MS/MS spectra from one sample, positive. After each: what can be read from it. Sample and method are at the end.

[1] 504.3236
487.2967 25 C29H44O4P+ (loss of NH3)
431.2341 44 C25H36O4P+ (loss of C4H11N)
375.1716 100 C21H28O4P+
319.1088 42 C17H20O4P+
263.0463 21 C13H12O4P+
Annotation: [M+NH4]+ of C29H43O4P; best candidate, uncertain: CC(C)(C)c1cc2c(c(C(C)(C)C)c1)OP(=O)(O)Oc1c(cc(C(C)(C)C)cc1C(C)(C)C)C2. It comes off at 6.3 min.
Structure candidates for C29H43O4P [M+NH4]+, most likely first: CC(C)(C)c1cc2c(c(C(C)(C)C)c1)OP(=O)(O)Oc1c(cc(C(C)(C)C)cc1C(C)(C)C)C2 (63%); none of these (37%)

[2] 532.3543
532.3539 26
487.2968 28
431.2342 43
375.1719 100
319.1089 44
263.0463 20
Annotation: Mass differences fit C2H7N to 487.2968. Tentative formulas, best first: C31H51NO4P+ 0.43. It comes off at 6.2 min.

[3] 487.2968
431.2340 20 C25H36O4P+ (loss of C4H8)
375.1716 100 C21H28O4P+
319.1089 53 C17H20O4P+
263.0463 41 C13H12O4P+
Annotation: [M+H]+ of C29H43O4P; best candidate, uncertain: CC(C)(C)c1cc2c(c(C(C)(C)C)c1)OP(=O)(O)Oc1c(cc(C(C)(C)C)cc1C(C)(C)C)C2. Likely class: Organic phosphoric acids and derivatives. It comes off at 6.3 min.
Structure candidates for C29H43O4P [M+H]+, most likely first: CC(C)(C)c1cc2c(c(C(C)(C)C)c1)OP(=O)(O)Oc1c(cc(C(C)(C)C)cc1C(C)(C)C)C2 (54%); CC(C)(C)c1ccc2c(C(C)(C)C)c1Cc1c(C(C)(C)C)ccc(c1C(C)(C)C)OP(=O)(O)O2 (4%); COP1(=O)Oc2c(cc(C(C)(C)C)cc2C(C)(C)C)-c2cc(C(C)(C)C)cc(C(C)(C)C)c2O1 (4%); CC(C)(C)c1cc2c(c(C(C)(C)C)c1)Cc1c(cc(C(C)(C)C)cc1C(C)(C)C)OP(=O)(O)O2 (4%); none of these (34%)

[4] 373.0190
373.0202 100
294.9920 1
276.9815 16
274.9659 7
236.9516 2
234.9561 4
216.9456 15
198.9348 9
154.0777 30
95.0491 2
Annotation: Likely inorganic or metal-containing ion. It comes off at 6.4 min.

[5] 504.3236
487.2967 26 C29H44O4P+ (loss of NH3)
431.2341 44 C25H36O4P+ (loss of C4H11N)
375.1716 100 C21H28O4P+
319.1089 44 C17H20O4P+
263.0462 22 C13H12O4P+
Annotation: [M+NH4]+ of C29H43O4P; best candidate, uncertain: CC(C)(C)c1cc2c(c(C(C)(C)C)c1)OP(=O)(O)Oc1c(cc(C(C)(C)C)cc1C(C)(C)C)C2. It comes off at 6.2 min.
Structure candidates for C29H43O4P [M+NH4]+, most likely first: CC(C)(C)c1cc2c(c(C(C)(C)C)c1)OP(=O)(O)Oc1c(cc(C(C)(C)C)cc1C(C)(C)C)C2 (63%); none of these (37%)

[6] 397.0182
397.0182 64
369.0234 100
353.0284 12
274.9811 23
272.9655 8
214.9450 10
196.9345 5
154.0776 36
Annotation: Mass differences fit CO to 369.0234, CO2 to 353.0284. Tentative formulas, best first: C19H14BrN2O3+ 0.18. It comes off at 6.5 min.

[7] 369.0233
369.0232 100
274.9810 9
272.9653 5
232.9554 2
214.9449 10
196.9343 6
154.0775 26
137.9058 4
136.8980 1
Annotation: Likely inorganic or metal-containing ion. It comes off at 6.6 min.

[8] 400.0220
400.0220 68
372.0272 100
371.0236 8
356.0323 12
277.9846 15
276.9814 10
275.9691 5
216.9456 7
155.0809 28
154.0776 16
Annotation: Mass differences fit CO to 372.0272, CO2 to 356.0323. It comes off at 6.6 min.

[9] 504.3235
487.2968 24 C29H44O4P+ (loss of NH3)
431.2342 41 C25H36O4P+ (loss of C4H11N)
375.1719 100 C21H28O4P+
319.1090 45 C17H20O4P+
263.0464 22 C13H12O4P+
Annotation: [M+NH4]+ of C29H43O4P; best candidate, uncertain: CC(C)(C)c1cc2c(c(C(C)(C)C)c1)OP(=O)(O)Oc1c(cc(C(C)(C)C)cc1C(C)(C)C)C2. It comes off at 6.6 min.
Structure candidates for C29H43O4P [M+NH4]+, most likely first: CC(C)(C)c1cc2c(c(C(C)(C)C)c1)OP(=O)(O)Oc1c(cc(C(C)(C)C)cc1C(C)(C)C)C2 (63%); none of these (37%)

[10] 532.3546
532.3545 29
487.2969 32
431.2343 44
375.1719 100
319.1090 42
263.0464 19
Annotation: Best ion formula, uncertain: C31H48NO6+. What was isolated is the M+2 isotope of that ion. It comes off at 6.5 min.

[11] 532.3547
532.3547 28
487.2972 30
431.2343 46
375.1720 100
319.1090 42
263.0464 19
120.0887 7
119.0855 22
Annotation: Best ion formula, uncertain: C31H48NO6+. What was isolated is the M+2 isotope of that ion. It comes off at 6.4 min.

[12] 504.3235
487.2969 26 C29H44O4P+ (loss of NH3)
431.2343 44 C25H36O4P+ (loss of C4H11N)
375.1718 100 C21H28O4P+
319.1090 46 C17H20O4P+
263.0464 24 C13H12O4P+
Annotation: [M+NH4]+ of C29H43O4P; best candidate, uncertain: CC(C)(C)c1cc2c(c(C(C)(C)C)c1)OP(=O)(O)Oc1c(cc(C(C)(C)C)cc1C(C)(C)C)C2. It comes off at 6.4 min.
Structure candidates for C29H43O4P [M+NH4]+, most likely first: CC(C)(C)c1cc2c(c(C(C)(C)C)c1)OP(=O)(O)Oc1c(cc(C(C)(C)C)cc1C(C)(C)C)C2 (63%); none of these (37%)

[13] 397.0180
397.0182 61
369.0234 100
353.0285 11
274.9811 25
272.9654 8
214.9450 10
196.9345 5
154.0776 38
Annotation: Mass differences fit CO to 369.0234, CO2 to 353.0285. Tentative formulas, best first: C19H14BrN2O3+ 0.32. It comes off at 6.2 min.

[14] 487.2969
431.2342 19 C25H36O4P+ (loss of C4H8)
375.1718 100 C21H28O4P+
319.1090 54 C17H20O4P+
263.0464 39 C13H12O4P+
Annotation: [M+H]+ of C29H43O4P; best candidate, uncertain: CC(C)(C)c1cc2c(c(C(C)(C)C)c1)OP(=O)(O)Oc1c(cc(C(C)(C)C)cc1C(C)(C)C)C2. It comes off at 6.4 min.
Structure candidates for C29H43O4P [M+H]+, most likely first: CC(C)(C)c1cc2c(c(C(C)(C)C)c1)OP(=O)(O)Oc1c(cc(C(C)(C)C)cc1C(C)(C)C)C2 (54%); CC(C)(C)c1ccc2c(C(C)(C)C)c1Cc1c(C(C)(C)C)ccc(c1C(C)(C)C)OP(=O)(O)O2 (4%); COP1(=O)Oc2c(cc(C(C)(C)C)cc2C(C)(C)C)-c2cc(C(C)(C)C)cc(C(C)(C)C)c2O1 (4%); CC(C)(C)c1cc2c(c(C(C)(C)C)c1)Cc1c(cc(C(C)(C)C)cc1C(C)(C)C)OP(=O)(O)O2 (4%); none of these (34%)

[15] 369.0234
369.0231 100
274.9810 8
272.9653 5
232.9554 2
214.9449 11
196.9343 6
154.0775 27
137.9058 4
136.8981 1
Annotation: Likely inorganic or metal-containing ion. It comes off at 6.5 min.

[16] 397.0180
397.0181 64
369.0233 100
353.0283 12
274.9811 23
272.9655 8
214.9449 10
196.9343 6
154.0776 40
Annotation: Mass differences fit CO to 369.0233, CO2 to 353.0283. Tentative formulas, best first: C19H14BrN2O3+ 0.32. It comes off at 6.3 min.

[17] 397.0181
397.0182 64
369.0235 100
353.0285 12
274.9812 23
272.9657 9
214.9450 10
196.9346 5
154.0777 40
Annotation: Mass differences fit CO to 369.0235, CO2 to 353.0285. Tentative formulas, best first: C19H14BrN2O3+ 0.32. It comes off at 6.4 min.

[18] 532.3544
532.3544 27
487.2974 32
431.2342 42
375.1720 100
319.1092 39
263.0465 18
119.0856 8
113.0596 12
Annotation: Best ion formula, uncertain: C31H48NO6+. What was isolated is the M+2 isotope of that ion. It comes off at 6.6 min.

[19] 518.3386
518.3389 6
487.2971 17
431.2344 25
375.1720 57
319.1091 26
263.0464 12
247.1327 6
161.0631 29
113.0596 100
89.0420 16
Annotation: Mass differences fit CH5N to 487.2971. Low-mass fragments fit 113.0596 C6H9O2+. It comes off at 6.2 min.

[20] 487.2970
431.2342 20 C25H36O4P+ (loss of C4H8)
375.1719 100 C21H28O4P+
319.1091 54 C17H20O4P+
263.0465 42 C13H12O4P+
Annotation: [M+H]+ of C29H43O4P; best candidate, uncertain: CC(C)(C)c1cc2c(c(C(C)(C)C)c1)OP(=O)(O)Oc1c(cc(C(C)(C)C)cc1C(C)(C)C)C2. Likely class: Organic phosphoric acids and derivatives. It comes off at 6.5 min.
Structure candidates for C29H43O4P [M+H]+, most likely first: CC(C)(C)c1cc2c(c(C(C)(C)C)c1)OP(=O)(O)Oc1c(cc(C(C)(C)C)cc1C(C)(C)C)C2 (54%); CC(C)(C)c1ccc2c(C(C)(C)C)c1Cc1c(C(C)(C)C)ccc(c1C(C)(C)C)OP(=O)(O)O2 (4%); COP1(=O)Oc2c(cc(C(C)(C)C)cc2C(C)(C)C)-c2cc(C(C)(C)C)cc(C(C)(C)C)c2O1 (4%); CC(C)(C)c1cc2c(c(C(C)(C)C)c1)Cc1c(cc(C(C)(C)C)cc1C(C)(C)C)OP(=O)(O)O2 (4%); none of these (34%)

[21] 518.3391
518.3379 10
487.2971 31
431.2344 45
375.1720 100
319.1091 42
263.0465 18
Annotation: Mass differences fit CH5N to 487.2971. Tentative formulas, best first: C30H49NO4P+ 0.40. It comes off at 6.5 min.

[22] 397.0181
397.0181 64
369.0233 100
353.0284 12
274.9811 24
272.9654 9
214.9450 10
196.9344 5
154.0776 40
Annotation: Mass differences fit CO to 369.0233, CO2 to 353.0284. Tentative formulas, best first: C19H14BrN2O3+ 0.32. It comes off at 6.6 min.

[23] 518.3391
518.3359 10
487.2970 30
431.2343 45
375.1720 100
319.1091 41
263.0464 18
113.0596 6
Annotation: Mass differences fit CH5N to 487.2970. Low-mass fragments fit 113.0596 C6H9O2+. Tentative formulas, best first: C30H49NO4P+ 0.40. It comes off at 6.6 min.

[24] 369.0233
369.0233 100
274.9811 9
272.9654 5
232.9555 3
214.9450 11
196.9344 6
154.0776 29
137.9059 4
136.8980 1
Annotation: Likely inorganic or metal-containing ion. It comes off at 6.4 min.

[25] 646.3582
646.3578 34 precursor
618.3272 8 C33H48NO10+ (loss of C2H4)
600.3164 6 C33H46NO9+ (loss of C2H6O)
192.1018 73 C11H14NO2+
164.0705 11 C9H10NO2+
123.1167 6 C9H15+
113.0596 100 C6H9O2+
Annotation: Composition C35H52NO10+; not identified further. This scan alone may not settle the call. It comes off at 6.3 min.

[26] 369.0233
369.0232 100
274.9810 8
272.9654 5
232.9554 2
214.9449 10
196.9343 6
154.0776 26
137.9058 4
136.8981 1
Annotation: Likely inorganic or metal-containing ion. It comes off at 6.3 min.

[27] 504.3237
487.2968 26 C29H44O4P+ (loss of NH3)
431.2342 44 C25H36O4P+ (loss of C4H11N)
375.1717 100 C21H28O4P+
319.1089 43 C17H20O4P+
263.0463 21 C13H12O4P+
Annotation: [M+NH4]+ of C29H43O4P; best candidate, uncertain: CC(C)(C)c1cc2c(c(C(C)(C)C)c1)OP(=O)(O)Oc1c(cc(C(C)(C)C)cc1C(C)(C)C)C2. It comes off at 6.5 min.
Structure candidates for C29H43O4P [M+NH4]+, most likely first: CC(C)(C)c1cc2c(c(C(C)(C)C)c1)OP(=O)(O)Oc1c(cc(C(C)(C)C)cc1C(C)(C)C)C2 (63%); none of these (37%)

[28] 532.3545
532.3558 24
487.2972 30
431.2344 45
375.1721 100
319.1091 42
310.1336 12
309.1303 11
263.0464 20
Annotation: Mass differences fit C2H7N to 487.2972. Tentative formulas, best first: C31H51NO4P+ 0.30. It comes off at 6.3 min.

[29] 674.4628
527.2998 30
489.2480 14 C27H37O8+
471.2375 27
433.1854 20 C23H29O8+
415.1748 36
323.1849 88 C18H27O5+
267.1223 100 C14H19O5+
219.1743 14 C15H23O+ (piece *Cc1cc(C(C)(C)C)c(O)c(C(C)(C)C)c1)
163.1116 28 C11H15O+
107.0490 14 C7H7O+ hydroxybenzyl
Annotation: Likely CC(C)(C)c1cc(CCC(=O)OCC(CO)(CO)COC(=O)CCc2cc(C(C)(C)C)c(O)c(C(C)(C)C)c2)cc(C(C)(C)C)c1O (C39H60O8, [M+NH4]+). It comes off at 6.4 min.
Structure candidates for C39H60O8 [M+NH4]+, most likely first: CC(C)(C)c1cc(CCC(=O)OCC(CO)(CO)COC(=O)CCc2cc(C(C)(C)C)c(O)c(C(C)(C)C)c2)cc(C(C)(C)C)c1O (77%); none of these (23%)

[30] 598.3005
277.1432 20 C16H21O4+
211.0966 7 C11H15O4+
173.0962 100 C12H13O+
145.0652 4 C10H9O+
143.0703 76 C7H11O3+
135.0440 46 C8H7O2+
133.0647 4 C9H9O+
131.0490 6 C9H7O+
113.0597 39 C6H9O2+
87.0441 5 C4H7O2+
Annotation: [M+NH4]+ of C33H40O9; best candidate, uncertain: C=C(C)C(=O)OCC(O)COc1ccc(C(C)(C)c2ccc(OCC(COC(=O)C(=C)C)OC(=O)C(=C)C)cc2)cc1. Likely class: Benzene and substituted derivatives. It comes off at 6.2 min.
Structure candidates for C33H40O9 [M+NH4]+, most likely first: C=C(C)C(=O)OCC(O)COc1ccc(C(C)(C)c2ccc(OCC(COC(=O)C(=C)C)OC(=O)C(=C)C)cc2)cc1 (66%); C=C(C)OC(=O)CC(O)COc1ccc(C(C)(C)c2ccc(OCC(COC(=O)C(=C)C)OC(=O)C(=C)C)cc2)cc1 (5%); none of these (29%)

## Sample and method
Organism: Homo sapiens
Mass spectrometer: Q Exactive
Preparation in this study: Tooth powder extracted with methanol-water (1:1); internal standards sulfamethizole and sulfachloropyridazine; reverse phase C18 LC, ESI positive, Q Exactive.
Clinical group: no disease reported
Method: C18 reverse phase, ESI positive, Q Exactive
Extract: methanol-water (1:1)
Material: tooth powder
Data set: phase2 1000 teeth
MassIVE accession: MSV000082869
